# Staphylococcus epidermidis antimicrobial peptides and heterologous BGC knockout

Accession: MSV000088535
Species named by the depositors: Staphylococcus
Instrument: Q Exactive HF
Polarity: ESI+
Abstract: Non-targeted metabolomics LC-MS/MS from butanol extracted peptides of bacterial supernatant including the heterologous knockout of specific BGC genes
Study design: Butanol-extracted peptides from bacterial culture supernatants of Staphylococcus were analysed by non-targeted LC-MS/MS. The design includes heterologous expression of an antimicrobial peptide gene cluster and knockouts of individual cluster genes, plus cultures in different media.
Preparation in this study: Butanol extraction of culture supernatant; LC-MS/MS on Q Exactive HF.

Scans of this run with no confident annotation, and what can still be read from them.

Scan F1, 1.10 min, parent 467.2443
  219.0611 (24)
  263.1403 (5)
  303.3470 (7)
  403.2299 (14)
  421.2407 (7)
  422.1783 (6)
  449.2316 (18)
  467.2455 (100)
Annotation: Precursor loses CH2O2 to 421.2407, CH2O2 + H2O to 403.2299. No formula scored well. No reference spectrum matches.

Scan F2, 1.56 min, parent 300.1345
  58.0269 (2)
  70.0657 (51) [C4H8N+]
  113.0711 (9) [C5H9N2O+]
  120.0809 (5) [C8H10N+]
  130.0650 (27) [C9H8N+]
  134.0600 (3)
  139.0865 (39) [C7H11N2O+]
  146.0601 (19) [C9H8NO+]
  150.0788 (9)
  155.0814 (46) [C7H11N2O2+]
  157.0762 (36) [C10H9N2+]
  158.0601 (15) [C10H8NO+]
  167.0818 (38) [C8H11N2O2+]
  170.0598 (4)
  175.0866 (71) [C10H11N2O+]
  179.0814 (3)
  185.0706 (4)
  206.9550 (3)
  219.0942 (7)
  227.1166 (3)
  254.1290 (31) [C15H16N3O+ (CH2O2 lost)]
  272.0578 (4)
  272.1376 (4)
  282.1236 (100) [C16H16N3O2+ (H2O lost)]
  282.1589 (5)
  300.1341 (82) [C16H18N3O3+ (precursor)]
Annotation: [M+H]+ of C16H17N3O3; a weak lead is O=C1C2CC3(O)c4ccccc4NC3N2C(=O)C2CCCN12 or something close to it. Class: Indoles and derivatives. Confidence 0.53.
Chance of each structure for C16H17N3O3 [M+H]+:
O=C1C2CC3(O)c4ccccc4NC3N2C(=O)C2CCCN12: 0.53
other: 0.47

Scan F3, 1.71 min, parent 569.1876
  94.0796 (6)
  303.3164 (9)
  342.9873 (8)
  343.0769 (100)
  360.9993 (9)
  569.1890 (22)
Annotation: No formula scored well. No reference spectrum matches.

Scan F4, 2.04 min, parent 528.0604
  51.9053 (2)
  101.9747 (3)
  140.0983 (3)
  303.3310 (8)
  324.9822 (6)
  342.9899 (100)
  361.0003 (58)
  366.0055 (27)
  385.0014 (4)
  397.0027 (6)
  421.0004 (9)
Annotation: No formula scored well. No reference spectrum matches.

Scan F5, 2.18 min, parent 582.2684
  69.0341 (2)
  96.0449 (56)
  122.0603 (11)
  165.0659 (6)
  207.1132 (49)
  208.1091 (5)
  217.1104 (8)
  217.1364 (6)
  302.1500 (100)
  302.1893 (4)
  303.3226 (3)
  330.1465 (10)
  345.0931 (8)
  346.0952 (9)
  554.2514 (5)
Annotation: Small ions: 165.0659 C8H9N2O2+, 122.0603 C7H8NO+, 96.0449 C5H6NO+. No formula scored well. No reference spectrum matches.

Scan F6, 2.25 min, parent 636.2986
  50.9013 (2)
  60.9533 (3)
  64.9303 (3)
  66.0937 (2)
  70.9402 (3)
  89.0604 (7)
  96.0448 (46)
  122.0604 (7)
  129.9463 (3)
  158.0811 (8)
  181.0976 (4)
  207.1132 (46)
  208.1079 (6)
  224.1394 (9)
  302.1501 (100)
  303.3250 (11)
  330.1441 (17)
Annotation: Small ions: 122.0604 C7H8NO+, 96.0448 C5H6NO+, 89.0604 C4H9O2+. No formula scored well. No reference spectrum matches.

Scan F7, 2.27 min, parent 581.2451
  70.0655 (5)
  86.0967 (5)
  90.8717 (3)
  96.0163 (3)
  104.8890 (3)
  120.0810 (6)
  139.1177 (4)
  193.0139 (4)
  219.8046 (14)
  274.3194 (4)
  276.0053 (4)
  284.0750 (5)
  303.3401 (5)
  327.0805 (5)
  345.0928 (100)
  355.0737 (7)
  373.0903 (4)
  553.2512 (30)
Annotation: Precursor loses CO to 553.2512. Small ions: 120.0810 C8H10N+. No formula scored well. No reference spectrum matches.

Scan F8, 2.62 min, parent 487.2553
  50.0422 (3)
  70.0658 (100) [C4H8N+]
  86.0970 (27) [C5H12N+]
  116.0709 (43) [C5H10NO2+]
  116.0790 (6)
  120.0807 (22) [C8H10N+]
  149.0746 (5)
  218.0833 (7)
  218.1080 (10)
  229.1539 (27)
  263.1391 (25) [C14H19N2O3+]
  303.3333 (6)
  333.0880 (6)
Annotation: Best ion formula, uncertain: C25H35N4O6+. Confidence 0.66.
Chance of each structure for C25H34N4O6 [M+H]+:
CC(C)CC(NC(=O)C(Cc1ccccc1)NC(=O)C1CCC(=O)N1)C(=O)N1CCCC1C(=O)O (in silico): 0.14
other: 0.86

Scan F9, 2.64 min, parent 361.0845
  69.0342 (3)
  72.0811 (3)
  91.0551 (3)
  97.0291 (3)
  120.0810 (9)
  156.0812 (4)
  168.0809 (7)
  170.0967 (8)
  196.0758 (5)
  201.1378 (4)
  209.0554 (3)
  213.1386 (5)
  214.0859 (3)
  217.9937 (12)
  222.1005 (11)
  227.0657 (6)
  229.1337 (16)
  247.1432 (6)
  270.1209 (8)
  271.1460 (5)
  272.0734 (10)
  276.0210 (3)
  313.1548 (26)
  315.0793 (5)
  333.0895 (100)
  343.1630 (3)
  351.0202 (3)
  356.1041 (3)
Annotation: Precursor loses CO to 333.0895. Small ions: 170.0967 C12H12N+, 120.0810 C8H10N+. No formula scored well. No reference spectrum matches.

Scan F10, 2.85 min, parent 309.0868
  57.0343 (4)
  69.0705 (4)
  79.0546 (3)
  80.0899 (2)
  81.0704 (8)
  99.0808 (6)
  121.0650 (8)
  130.0651 (4)
  151.0864 (4)
  189.1385 (7)
  195.0925 (3)
  206.0836 (6)
  263.0816 (100) [C16H11N2O2+ (CH2O2 lost)]
  281.0920 (27) [C16H13N2O3+ (CO lost)]
  281.8994 (3)
  291.2130 (5)
  303.3085 (4)
  303.3444 (3)
  309.0862 (39) [C17H13N2O4+ (precursor)]
Annotation: [M+H]+ of C17H12N2O4, probably Flazin, O=C(O)c1cc2c([nH]c3ccccc32)c(-c2ccc(CO)o2)n1. Confidence 0.73.
Chance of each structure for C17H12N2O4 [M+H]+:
Flazin, O=C(O)c1cc2c([nH]c3ccccc32)c(-c2ccc(CO)o2)n1: 0.73
other: 0.27

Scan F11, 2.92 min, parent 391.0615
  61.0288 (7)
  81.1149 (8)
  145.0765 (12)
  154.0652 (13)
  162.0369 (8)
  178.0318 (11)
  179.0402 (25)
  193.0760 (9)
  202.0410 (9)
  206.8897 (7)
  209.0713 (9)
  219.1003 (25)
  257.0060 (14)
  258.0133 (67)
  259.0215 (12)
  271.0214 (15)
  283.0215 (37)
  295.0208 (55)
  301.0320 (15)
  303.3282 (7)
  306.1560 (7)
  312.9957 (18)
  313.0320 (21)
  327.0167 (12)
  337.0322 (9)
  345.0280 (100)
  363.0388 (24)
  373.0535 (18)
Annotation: Small ions: 145.0765 C9H9N2+, 61.0288 C2H5O2+. No formula scored well. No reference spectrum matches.

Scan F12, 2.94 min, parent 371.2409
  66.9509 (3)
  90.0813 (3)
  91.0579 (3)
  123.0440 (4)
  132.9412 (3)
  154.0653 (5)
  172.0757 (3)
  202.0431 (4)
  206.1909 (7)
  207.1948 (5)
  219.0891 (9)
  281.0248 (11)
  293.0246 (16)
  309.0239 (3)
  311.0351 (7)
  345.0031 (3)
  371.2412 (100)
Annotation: Best ion formula, uncertain: C23H32NO3+. What was isolated is the M+1 isotope of that ion.

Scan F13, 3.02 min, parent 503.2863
  70.0658 (100) [C4H8N+]
  74.9880 (3)
  86.0970 (43) [C5H12N+]
  120.0809 (20) [C8H10N+]
  147.0558 (4)
  182.7850 (3)
  217.1345 (9) [C13H17N2O+]
  218.2564 (14)
  231.1123 (8)
  235.1195 (4) [C11H15N4O2+]
  303.3193 (6)
  375.6895 (4)
  497.8321 (5)
Annotation: Best ion formula, uncertain: C26H39N4O6+. The call may need more than this one scan. Confidence 0.76.

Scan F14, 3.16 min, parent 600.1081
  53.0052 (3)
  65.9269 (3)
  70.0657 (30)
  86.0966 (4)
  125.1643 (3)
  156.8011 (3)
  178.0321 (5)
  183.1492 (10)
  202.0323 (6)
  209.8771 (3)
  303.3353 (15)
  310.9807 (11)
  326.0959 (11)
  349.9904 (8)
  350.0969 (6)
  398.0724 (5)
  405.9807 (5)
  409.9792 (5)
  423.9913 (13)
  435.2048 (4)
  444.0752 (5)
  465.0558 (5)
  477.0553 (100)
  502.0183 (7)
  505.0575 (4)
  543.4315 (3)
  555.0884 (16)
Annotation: Precursor loses CH3NO to 555.0884. Small ions: 70.0657 C4H8N+. No formula scored well. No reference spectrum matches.

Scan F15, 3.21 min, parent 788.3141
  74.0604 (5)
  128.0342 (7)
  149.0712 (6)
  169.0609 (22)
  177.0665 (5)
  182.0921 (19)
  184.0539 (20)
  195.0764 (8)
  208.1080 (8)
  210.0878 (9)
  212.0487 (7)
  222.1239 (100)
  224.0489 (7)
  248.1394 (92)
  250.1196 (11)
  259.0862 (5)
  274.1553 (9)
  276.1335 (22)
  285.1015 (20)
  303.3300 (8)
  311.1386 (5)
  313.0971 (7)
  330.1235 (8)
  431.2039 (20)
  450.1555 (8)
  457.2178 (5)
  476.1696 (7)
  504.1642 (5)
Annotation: Small ions: 169.0609 C7H9N2O3+, 128.0342 C5H6NO3+. No formula scored well. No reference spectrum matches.

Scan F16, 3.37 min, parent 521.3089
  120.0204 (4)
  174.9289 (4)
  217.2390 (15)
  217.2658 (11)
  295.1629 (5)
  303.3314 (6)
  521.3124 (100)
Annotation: Best ion formula, uncertain: C24H50KO9+. This ion alone may not settle the call.

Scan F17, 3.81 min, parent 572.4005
  59.0498 (100) [C3H7O+]
  59.9574 (6)
  67.0369 (6)
  74.0976 (5)
  117.0917 (8) [C6H13O2+]
  131.0706 (23) [C6H11O3+]
  183.8344 (5)
  193.9030 (5)
  194.7934 (5)
  219.0838 (26)
  303.3246 (8)
  303.8915 (5)
Annotation: Likely formula C27H54O11 ([M+NH4]+, ion C27H58NO11+). This scan alone may not settle the call. Confidence 0.92.
Chance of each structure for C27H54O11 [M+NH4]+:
CC(O)COC(C)COC(C)COC(C)COC(C)COC(C)COC(C)COC(C)COC(C)C(=O)O (in silico): 0.09
CC(O)COC(C)COC(C)COC(C)C(=O)OC(C)COC(C)COC(C)COC(C)COC(C)CO: 0.07
CC(O)COC(C)COC(C)COC(C)COC(C)COC(C)COC(C)COC(C)COCCC(=O)O: 0.07
other: 0.77

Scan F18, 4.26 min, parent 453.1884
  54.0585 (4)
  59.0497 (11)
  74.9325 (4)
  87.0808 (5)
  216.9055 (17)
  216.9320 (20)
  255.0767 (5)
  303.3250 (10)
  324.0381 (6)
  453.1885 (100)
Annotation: Small ions: 87.0808 C5H11O+, 59.0497 C3H7O+. No formula scored well. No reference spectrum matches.

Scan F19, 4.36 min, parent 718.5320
  57.0344 (4) [C3H5O+]
  59.0499 (100) [C3H7O+]
  88.0761 (4)
  101.0600 (5) [C5H9O2+]
  103.0758 (45) [C5H11O2+]
  117.0912 (15) [C6H13O2+]
  127.9696 (6)
  161.1181 (11) [C8H17O3+]
  303.3093 (10)
  303.3467 (10)
  310.0821 (6)
  392.6766 (6)
Annotation: Likely formula C35H72O13 ([M+NH4]+, ion C35H76NO13+). Confidence 0.74.
